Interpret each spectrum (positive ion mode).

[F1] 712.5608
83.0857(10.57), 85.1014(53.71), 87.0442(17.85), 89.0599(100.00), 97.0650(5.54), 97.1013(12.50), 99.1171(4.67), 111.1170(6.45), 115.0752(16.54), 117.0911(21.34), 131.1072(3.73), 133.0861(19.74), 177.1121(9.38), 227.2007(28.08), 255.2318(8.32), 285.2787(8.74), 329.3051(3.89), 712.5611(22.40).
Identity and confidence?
Ion C37H78NO11+, likely [M+NH4]+ of C37H74O11; structure open. Estimated probability 0.85. Elutes at 474 s.
Annotated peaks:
  83.0857 C6H11+
  85.1014 C6H13+
  87.0442 C4H7O2+
  97.0650 C6H9O+
  97.1013 C7H13+
  99.1171 C7H15+
  111.1170 C8H15+
  115.0752 C6H11O2+
  117.0911 C6H13O2+
  227.2007 C14H27O2+
  255.2318 C16H31O2+
  285.2787 C18H37O2+
  712.5611 C37H78NO11+ (precursor)

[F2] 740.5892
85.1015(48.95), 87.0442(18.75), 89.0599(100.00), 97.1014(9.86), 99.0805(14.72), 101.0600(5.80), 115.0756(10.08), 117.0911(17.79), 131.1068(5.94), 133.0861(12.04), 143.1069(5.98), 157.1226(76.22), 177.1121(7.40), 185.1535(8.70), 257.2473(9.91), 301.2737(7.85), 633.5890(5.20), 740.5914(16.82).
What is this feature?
Candidate ion formulas, none certain: C39H82NO11+ (91% of fragment height). Low-mass fragments fit 157.1226 C9H17O2+, 143.1069 C8H15O2+, 133.0861 C6H13O3+, 131.1068 C7H15O2+, 117.0911 C6H13O2+, 115.0756 C6H11O2+, 101.0600 C5H9O2+, 99.0805 C6H11O+, 97.1014 C7H13+, 89.0599 C4H9O2+, 87.0442 C4H7O2+, 85.1015 C6H13+. Often a marker: 89.0599 (polyethylene glycol unit); isomers are possible. Elutes at 514 s.

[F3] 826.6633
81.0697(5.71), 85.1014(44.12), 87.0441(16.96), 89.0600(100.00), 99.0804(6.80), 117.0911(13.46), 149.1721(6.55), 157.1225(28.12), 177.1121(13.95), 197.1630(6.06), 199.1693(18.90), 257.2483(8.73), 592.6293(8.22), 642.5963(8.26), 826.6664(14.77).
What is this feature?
Low-mass fragments fit 157.1225 C9H17O2+, 117.0911 C6H13O2+, 99.0804 C6H11O+, 89.0600 C4H9O2+, 87.0441 C4H7O2+, 85.1014 C6H13+, 81.0697 C6H9+. Often a marker: 89.0600 (polyethylene glycol unit); isomers are possible. Elutes at 540 s.

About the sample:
Source given for the study: Homo sapiens
MS platform: Q Exactive
Study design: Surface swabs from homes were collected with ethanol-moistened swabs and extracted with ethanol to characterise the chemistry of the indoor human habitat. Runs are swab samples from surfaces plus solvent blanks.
Setting: house
Material: surface swab
Extract: ethanol
Dataset: Homechem LCMS data
Accession: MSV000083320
